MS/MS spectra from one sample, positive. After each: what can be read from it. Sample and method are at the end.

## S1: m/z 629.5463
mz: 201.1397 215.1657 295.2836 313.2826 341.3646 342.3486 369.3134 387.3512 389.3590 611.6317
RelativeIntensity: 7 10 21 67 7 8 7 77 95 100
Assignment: Ion formula probably C41H73O4+. A better scan would help confirm this. Some main peaks are unassigned, so the spectrum may be mixed. Elutes at 61.9 min.

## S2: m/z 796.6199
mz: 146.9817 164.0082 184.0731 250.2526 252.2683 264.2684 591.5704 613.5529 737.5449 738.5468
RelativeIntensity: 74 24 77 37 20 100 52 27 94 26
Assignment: Ion formula probably C44H88NNaO7P+. Class: Glycerophospholipids. A better scan would help confirm this. (p = 0.76). Elutes at 61.9 min.
Annotated peaks: 146.9817 C2H5NaO4P+; 164.0082 C2H8NNaO4P+; 250.2526 C17H32N+; 252.2683 C17H34N+; 264.2684 C18H34N+; 737.5449 C41H79NaO7P+ (loss of C3H9N)

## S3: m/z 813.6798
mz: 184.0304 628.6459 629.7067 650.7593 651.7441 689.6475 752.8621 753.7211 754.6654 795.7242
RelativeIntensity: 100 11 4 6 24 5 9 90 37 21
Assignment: Ion formula probably C47H94N2O6P+. A better scan would help confirm this. Elutes at 62.0 min.

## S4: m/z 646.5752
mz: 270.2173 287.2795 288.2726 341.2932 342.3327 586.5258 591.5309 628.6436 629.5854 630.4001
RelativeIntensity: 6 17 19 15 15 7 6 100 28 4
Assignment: Ion formula probably C41H76NO4+. A better scan would help confirm this. Elutes at 62.1 min.

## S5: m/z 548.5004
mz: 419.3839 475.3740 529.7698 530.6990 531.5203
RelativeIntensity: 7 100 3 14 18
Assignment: Ion formula probably C35H66NO3+. A better scan would help confirm this. Some main peaks are unassigned, so the spectrum may be mixed. Elutes at 62.4 min.

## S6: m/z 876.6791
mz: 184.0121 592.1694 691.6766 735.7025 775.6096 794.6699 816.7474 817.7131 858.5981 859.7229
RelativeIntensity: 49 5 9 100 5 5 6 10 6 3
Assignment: Ion formula probably C52H95NO7P+. A better scan would help confirm this. (p = 0.81). Elutes at 62.4 min.
Annotated peaks: 691.6766 C49H87O+; 735.7025 C51H91O2+

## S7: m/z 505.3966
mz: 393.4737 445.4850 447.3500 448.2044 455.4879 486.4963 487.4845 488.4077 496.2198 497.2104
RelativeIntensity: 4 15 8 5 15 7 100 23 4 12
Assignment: Ion formula probably C30H53N2O4+. A better scan would help confirm this. Elutes at 62.5 min.

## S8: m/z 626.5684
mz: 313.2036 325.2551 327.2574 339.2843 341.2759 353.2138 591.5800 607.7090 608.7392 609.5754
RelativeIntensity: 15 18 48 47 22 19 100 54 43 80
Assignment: Ion formula probably C38H76NO5+. Elutes at 62.6 min.

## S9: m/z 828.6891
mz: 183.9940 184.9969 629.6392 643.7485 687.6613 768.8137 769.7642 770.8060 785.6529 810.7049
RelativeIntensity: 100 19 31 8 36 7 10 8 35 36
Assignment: Ion formula probably C48H94NO9+. A better scan would help confirm this. Elutes at 62.7 min.

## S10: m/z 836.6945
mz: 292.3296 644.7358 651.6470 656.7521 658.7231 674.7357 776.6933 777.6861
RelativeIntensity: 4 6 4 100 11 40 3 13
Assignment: The ion is C50H94NO8+. A better scan would help confirm this. Some main peaks are unassigned, so the spectrum may be mixed. Elutes at 62.7 min.

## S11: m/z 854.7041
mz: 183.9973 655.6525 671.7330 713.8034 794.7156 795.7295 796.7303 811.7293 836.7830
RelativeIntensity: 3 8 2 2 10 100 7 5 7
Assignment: Ion formula probably C50H96NO9+. This ion alone may not settle the call. Elutes at 62.7 min.

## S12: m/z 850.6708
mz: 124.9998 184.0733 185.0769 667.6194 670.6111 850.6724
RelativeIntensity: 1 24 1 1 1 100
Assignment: Likely formula C50H92NO7P ([M+H]+, ion C50H93NO7P+). (p = 0.79). Elutes at 62.7 min.
Annotated peaks: 184.0733 C5H15NO4P+; 850.6724 C50H93NO7P+ (precursor)

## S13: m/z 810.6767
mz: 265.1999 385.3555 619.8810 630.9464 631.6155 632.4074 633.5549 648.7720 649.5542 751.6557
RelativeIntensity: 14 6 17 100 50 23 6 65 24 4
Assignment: Ion formula probably C48H92NO8+. Some main peaks are unassigned, so the spectrum may be mixed. Elutes at 62.7 min.

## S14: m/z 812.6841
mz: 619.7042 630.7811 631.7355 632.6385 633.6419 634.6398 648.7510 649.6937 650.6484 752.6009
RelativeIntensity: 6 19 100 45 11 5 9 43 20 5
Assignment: Ion formula probably C48H95NO6P+. This ion alone may not settle the call. Elutes at 62.8 min.

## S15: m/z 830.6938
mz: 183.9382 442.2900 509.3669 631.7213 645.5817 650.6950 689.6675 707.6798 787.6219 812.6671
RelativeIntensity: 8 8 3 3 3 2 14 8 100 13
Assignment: The ion is C48H97NO7P+. A better scan would help confirm this. Some main peaks are unassigned, so the spectrum may be mixed. Elutes at 62.8 min.

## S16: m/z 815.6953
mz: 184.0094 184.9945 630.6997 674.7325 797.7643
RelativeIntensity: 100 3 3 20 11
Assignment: Ion formula probably C47H96N2O6P+. Some main peaks are unassigned, so the spectrum may be mixed. Elutes at 62.8 min.

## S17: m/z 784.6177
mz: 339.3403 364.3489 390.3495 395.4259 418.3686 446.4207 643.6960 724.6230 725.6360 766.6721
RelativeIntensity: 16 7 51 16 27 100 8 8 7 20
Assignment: Lipid PE O-40:3 (C45H86NO7P, [M+H]+); chains and positions are not fixed. A better scan would help confirm this. (p = 0.92). Elutes at 63.0 min.
Annotated peaks: 395.4259 C27H55O+; 418.3686 C27H48NO2+; 446.4207 C26H56NO4+

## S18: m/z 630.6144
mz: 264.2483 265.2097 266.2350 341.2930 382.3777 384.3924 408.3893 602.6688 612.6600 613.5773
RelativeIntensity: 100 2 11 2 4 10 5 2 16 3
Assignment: The ion is C42H80NO2+. A better scan would help confirm this. Some main peaks are unassigned, so the spectrum may be mixed. Elutes at 63.0 min.

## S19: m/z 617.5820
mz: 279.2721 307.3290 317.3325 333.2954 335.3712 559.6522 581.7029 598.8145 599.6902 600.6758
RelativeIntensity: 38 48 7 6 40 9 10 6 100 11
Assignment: Ion formula probably C41H77O3+. A better scan would help confirm this. Some main peaks are unassigned, so the spectrum may be mixed. Elutes at 63.1 min.

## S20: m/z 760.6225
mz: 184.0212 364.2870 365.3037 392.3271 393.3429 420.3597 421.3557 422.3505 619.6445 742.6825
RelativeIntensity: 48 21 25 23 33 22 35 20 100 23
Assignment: Ion formula probably C43H87NO7P+. A better scan would help confirm this. Elutes at 63.1 min.

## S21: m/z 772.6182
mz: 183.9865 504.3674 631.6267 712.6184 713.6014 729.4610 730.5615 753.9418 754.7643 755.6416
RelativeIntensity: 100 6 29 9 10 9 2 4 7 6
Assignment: Ion formula probably C44H87NO7P+. A better scan would help confirm this. Elutes at 63.2 min.

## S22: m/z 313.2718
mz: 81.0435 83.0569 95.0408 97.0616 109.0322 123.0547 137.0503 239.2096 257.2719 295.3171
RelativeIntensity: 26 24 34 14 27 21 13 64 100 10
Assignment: Ion formula probably C19H37O3+. A better scan would help confirm this. Some main peaks are unassigned, so the spectrum may be mixed. Elutes at 63.2 min.

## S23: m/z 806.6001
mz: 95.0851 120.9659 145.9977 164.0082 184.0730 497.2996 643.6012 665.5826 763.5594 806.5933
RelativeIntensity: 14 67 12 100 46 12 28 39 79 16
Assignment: Ion formula probably C45H86NNaO7P+. Class: Glycerophospholipids. (p = 0.65). Elutes at 63.2 min.
Annotated peaks: 95.0851 C7H11+; 145.9977 C2H6NNaO3P+; 164.0082 C2H8NNaO4P+; 665.5826 C43H78NaO3+; 763.5594 C43H81NaO7P+ (loss of C2H5N); 806.5933 C45H86NNaO7P+ (precursor)

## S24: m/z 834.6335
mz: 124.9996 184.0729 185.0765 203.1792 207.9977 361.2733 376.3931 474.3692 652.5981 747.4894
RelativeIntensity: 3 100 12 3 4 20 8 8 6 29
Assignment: Ion formula probably C49H89NO7P+. (p = 0.59). Elutes at 63.3 min.
Annotated peaks: 184.0729 C5H15NO4P+; 361.2733 C23H37O3+; 376.3931 C26H50N+; 474.3692 C26H53NO4P+

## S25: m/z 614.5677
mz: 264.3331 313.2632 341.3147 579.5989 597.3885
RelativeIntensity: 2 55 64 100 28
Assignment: Ion formula probably C37H76NO5+. A better scan would help confirm this. Some main peaks are unassigned, so the spectrum may be mixed. Elutes at 63.4 min.

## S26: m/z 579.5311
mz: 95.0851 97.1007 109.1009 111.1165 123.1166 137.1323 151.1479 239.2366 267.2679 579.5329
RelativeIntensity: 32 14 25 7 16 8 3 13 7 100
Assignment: Ion formula probably C37H71O4+. Elutes at 63.4 min.
Annotated peaks: 95.0851 C7H11+; 97.1007 C7H13+; 109.1009 C8H13+; 111.1165 C8H15+; 123.1166 C9H15+; 137.1323 C10H17+; 151.1479 C11H19+; 239.2366 C16H31O+; 267.2679 C18H35O+; 579.5329 C37H71O4+ (precursor)

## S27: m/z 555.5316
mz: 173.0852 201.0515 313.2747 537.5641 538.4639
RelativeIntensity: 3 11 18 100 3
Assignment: Ion formula probably C35H71O4+. A better scan would help confirm this. Some main peaks are unassigned, so the spectrum may be mixed. Elutes at 63.4 min.

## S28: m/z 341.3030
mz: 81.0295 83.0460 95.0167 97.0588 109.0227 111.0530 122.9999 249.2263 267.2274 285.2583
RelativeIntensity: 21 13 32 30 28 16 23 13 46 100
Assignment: Ion formula probably C21H41O3+. Some main peaks are unassigned, so the spectrum may be mixed. Elutes at 63.4 min.

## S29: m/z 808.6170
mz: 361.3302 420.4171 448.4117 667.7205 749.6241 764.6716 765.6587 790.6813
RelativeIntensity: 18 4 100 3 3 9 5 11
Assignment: The ion is C47H87NO7P+. A better scan would help confirm this. (p = 0.96). Elutes at 63.5 min.
Annotated peaks: 361.3302 C21H45O4+; 448.4117 C29H54NO2+

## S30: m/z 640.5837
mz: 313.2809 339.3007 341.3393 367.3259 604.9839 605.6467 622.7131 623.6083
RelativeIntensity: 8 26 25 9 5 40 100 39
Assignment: Ion formula probably C39H78NO5+. Some main peaks are unassigned, so the spectrum may be mixed. Elutes at 63.5 min.

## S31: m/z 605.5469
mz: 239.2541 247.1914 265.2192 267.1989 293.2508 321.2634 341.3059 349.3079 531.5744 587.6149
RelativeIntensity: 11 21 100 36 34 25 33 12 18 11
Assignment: The ion is C39H73O4+. A better scan would help confirm this. Elutes at 63.5 min.

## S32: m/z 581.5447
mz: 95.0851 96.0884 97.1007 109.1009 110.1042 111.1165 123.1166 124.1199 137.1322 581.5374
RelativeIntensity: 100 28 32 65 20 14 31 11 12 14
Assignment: Fragments with one fitting formula: 137.1322 C10H17+, 123.1166 C9H15+, 111.1165 C8H15+, 109.1009 C8H13+, 97.1007 C7H13+, 95.0851 C7H11+. Ranked ion formulas (unconfirmed): C37H73O4+, score 0.12. Elutes at 63.5 min.

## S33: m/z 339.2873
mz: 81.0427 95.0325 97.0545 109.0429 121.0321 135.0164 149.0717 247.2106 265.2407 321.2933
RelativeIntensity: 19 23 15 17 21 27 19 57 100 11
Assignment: Ion formula probably C21H39O3+. A better scan would help confirm this. Some main peaks are unassigned, so the spectrum may be mixed. Elutes at 63.6 min.

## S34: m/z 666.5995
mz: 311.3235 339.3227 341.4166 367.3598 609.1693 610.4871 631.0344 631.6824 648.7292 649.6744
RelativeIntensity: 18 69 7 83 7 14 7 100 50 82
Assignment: Reads as inorganic or metal-containing ion. (p = 0.80). Elutes at 63.8 min.

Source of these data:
Source: Homo sapiens
Acquired on: LTQ Orbitrap Velos
This injection: method: lipidomics, positive mode; material: Calu-3 2B4 cells; treatment: icMERS-CoV infection; time: 0 hours
Title: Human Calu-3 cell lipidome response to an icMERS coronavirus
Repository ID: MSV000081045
